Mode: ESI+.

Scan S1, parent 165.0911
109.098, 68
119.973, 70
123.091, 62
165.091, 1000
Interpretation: Tentative composition C10H13O2+. A better scan would help confirm this. Retention 666 s.

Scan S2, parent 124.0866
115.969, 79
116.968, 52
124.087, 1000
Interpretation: Tentative composition C6H10N3+. Retention 659 s.

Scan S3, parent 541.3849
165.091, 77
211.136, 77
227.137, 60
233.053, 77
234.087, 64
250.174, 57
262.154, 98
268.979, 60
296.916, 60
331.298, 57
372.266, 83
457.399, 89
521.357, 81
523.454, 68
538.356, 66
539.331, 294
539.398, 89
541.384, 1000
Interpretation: Tentative composition C32H54NaO5+. Another ion of the same compound would help confirm this. Retention 671 s.

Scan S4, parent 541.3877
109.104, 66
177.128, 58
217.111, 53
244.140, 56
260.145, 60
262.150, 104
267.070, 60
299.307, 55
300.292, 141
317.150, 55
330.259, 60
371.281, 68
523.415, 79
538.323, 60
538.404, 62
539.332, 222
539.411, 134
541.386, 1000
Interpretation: Tentative composition C34H53O5+. A better scan would help confirm this. Retention 674 s.

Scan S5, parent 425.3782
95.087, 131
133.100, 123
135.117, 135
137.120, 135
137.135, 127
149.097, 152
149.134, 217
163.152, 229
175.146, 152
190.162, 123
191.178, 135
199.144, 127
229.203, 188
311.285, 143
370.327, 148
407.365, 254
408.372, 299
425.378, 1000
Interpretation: Tentative composition C30H49O+. Retention 655 s.

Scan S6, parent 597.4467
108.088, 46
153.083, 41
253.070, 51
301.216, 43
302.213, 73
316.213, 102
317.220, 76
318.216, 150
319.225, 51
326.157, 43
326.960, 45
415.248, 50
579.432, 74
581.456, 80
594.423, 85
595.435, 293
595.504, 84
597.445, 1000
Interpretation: Tentative composition C36H62NaO5+. Another ion of the same compound would help confirm this. Retention 673 s.

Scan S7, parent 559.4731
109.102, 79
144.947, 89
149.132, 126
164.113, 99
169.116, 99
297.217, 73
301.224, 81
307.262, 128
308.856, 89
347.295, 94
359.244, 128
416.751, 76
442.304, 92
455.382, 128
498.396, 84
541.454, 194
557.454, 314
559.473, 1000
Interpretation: Tentative composition C36H63O4+. A better scan would help confirm this. Retention 681 s.

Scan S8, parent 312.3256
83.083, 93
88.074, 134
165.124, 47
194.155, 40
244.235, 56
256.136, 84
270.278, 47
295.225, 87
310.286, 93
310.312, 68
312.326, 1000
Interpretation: Tentative composition C20H42NO+. Retention 660 s.

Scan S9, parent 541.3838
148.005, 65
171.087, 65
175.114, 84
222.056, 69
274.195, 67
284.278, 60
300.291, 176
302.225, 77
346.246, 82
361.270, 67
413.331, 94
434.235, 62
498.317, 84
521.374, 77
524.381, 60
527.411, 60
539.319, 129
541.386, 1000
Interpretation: Tentative composition C32H54NaO5+. Another ion of the same compound would help confirm this. Retention 676 s.

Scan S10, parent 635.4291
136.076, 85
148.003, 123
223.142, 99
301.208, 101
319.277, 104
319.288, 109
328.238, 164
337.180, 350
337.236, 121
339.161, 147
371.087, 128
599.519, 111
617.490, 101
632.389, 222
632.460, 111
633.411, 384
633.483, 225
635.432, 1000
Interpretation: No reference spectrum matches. Formula: undetermined. Small ions: 136.076 C8H10NO+. Commonly read as 136.076 (tyrosine immonium), though other structures fit. Retention 663 s.

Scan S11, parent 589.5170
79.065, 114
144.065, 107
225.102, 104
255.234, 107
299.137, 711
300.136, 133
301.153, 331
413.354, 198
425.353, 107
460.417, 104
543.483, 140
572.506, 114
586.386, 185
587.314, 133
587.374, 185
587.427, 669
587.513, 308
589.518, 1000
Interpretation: Tentative composition C38H69O4+. A better scan would help confirm this. Some main peaks are unassigned, so the spectrum may be mixed. Retention 681 s.

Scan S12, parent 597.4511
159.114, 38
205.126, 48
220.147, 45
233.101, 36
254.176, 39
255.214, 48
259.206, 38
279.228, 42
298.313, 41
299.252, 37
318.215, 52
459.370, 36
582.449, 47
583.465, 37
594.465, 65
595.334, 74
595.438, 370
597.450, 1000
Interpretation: Tentative composition C38H61O5+. A better scan would help confirm this. Retention 674 s.

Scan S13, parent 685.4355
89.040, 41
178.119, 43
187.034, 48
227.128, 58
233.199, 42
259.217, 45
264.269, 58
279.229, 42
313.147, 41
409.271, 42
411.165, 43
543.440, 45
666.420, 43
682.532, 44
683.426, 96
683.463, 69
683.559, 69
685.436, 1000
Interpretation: Tentative composition C42H63NaO4P+. Another ion of the same compound would help confirm this. Retention 669 s.

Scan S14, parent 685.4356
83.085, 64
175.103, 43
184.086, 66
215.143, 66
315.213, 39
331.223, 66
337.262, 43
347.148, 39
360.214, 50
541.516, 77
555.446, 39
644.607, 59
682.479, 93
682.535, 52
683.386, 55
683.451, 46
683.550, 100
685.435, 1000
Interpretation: Composition C42H63NaO4P+; not identified further. Another ion of the same compound would help confirm this. Retention 683 s.

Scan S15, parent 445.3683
109.100, 122 = C8H13+
111.045, 101 = C6H7O2+
137.096, 196 = C9H13O+
151.081, 122
151.146, 87
163.075, 79 = C10H11O2+
164.083, 106 = C10H12O2+•
165.090, 1000 = C10H13O2+
173.139, 85
189.091, 111 = C12H13O2+
205.020, 85
205.123, 159 = C13H17O2+
307.311, 101
427.354, 384
428.363, 209 = C29H48O2+•
430.380, 106
443.336, 90
445.364, 299 = C29H49O3+ precursor
Interpretation: Tentative composition C29H49O3+. Class: Prenol lipids. Confidence 0.82. Retention 673 s.

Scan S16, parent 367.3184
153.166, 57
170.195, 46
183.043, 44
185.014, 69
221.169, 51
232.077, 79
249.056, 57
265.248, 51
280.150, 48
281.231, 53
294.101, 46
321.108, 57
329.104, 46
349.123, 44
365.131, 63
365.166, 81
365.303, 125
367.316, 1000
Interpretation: Tentative composition C21H44NaO3+. A better scan would help confirm this. Retention 668 s.

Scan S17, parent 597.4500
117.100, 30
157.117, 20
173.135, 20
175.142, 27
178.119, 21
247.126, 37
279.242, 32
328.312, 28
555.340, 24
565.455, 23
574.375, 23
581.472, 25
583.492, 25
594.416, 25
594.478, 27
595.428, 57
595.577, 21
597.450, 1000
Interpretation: Tentative composition C38H61O5+. A better scan would help confirm this. Retention 683 s.

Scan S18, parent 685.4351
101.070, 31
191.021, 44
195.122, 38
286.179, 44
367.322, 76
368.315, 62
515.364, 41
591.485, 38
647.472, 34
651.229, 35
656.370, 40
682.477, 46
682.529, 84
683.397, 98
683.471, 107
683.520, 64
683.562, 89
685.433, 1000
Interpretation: Composition C42H63NaO4P+; not identified further. Another ion of the same compound would help confirm this. Retention 672 s.

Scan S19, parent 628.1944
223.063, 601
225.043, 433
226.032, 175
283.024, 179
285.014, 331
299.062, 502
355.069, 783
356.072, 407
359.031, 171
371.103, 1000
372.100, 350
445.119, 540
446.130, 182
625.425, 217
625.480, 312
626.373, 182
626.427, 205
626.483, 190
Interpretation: Reads as siloxane background ion. A better scan would help confirm this. Confidence 0.93. Retention 683 s.

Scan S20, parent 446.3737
137.134, 81
163.107, 92
164.084, 159 = C10H12O2+•
165.092, 561
178.135, 101 = C12H18O+•
187.070, 78
191.109, 113
200.165, 116 = C11H22NO2+
204.184, 95
311.164, 113
400.800, 90
426.518, 87
426.798, 90
427.354, 538 = C27H45N3O+•
428.363, 1000 = C27H46N3O+ (H2O lost)
429.364, 95
444.269, 104
446.377, 150 = C27H48N3O2+ precursor
Interpretation: Tentative composition C27H48N3O2+. Confidence 0.60. Retention 665 s.

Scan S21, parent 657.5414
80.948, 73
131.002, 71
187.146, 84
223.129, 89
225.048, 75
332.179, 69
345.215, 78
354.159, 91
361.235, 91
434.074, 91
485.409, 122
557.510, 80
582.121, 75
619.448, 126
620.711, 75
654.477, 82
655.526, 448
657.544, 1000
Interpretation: Tentative composition C40H74NaO5+. A better scan would help confirm this. Retention 683 s.

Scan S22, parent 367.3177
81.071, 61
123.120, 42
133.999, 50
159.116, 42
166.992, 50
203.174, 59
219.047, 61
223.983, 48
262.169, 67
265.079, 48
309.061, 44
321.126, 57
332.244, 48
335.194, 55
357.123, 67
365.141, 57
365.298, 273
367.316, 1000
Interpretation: Tentative composition C21H44NaO3+. A better scan would help confirm this. Retention 668 s.

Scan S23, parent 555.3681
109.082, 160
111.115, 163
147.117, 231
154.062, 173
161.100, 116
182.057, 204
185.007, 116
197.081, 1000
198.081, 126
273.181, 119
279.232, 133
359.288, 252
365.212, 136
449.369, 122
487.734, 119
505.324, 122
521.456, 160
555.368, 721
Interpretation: Tentative composition C34H51O6+. Retention 658 s.

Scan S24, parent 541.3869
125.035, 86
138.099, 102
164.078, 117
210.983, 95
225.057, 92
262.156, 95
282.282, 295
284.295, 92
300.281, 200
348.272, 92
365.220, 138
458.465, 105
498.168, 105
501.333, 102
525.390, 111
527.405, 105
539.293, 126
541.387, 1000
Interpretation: Tentative composition C34H53O5+. A better scan would help confirm this. Retention 677 s.

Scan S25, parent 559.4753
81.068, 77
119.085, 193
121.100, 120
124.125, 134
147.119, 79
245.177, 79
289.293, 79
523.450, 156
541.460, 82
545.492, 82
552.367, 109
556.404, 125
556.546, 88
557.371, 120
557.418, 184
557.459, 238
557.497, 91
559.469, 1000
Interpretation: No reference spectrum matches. Formula: undetermined. Small ions: 119.085 C9H11+. Retention 673 s.

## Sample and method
Organism: Mus musculus
Mass spectrometer: maXis
Preparation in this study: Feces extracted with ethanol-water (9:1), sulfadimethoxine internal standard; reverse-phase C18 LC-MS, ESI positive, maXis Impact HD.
Run details: treatment: high-fat diet; time: 4 months; material: feces; antibiotics: none; genotype: Cd8a knockout; extract: ethanol-water (9:1); strain: FVB; health: FVB NASH driven HCC, CD8ko; method: reverse phase C18, ESI positive, maXis Impact HD
Project: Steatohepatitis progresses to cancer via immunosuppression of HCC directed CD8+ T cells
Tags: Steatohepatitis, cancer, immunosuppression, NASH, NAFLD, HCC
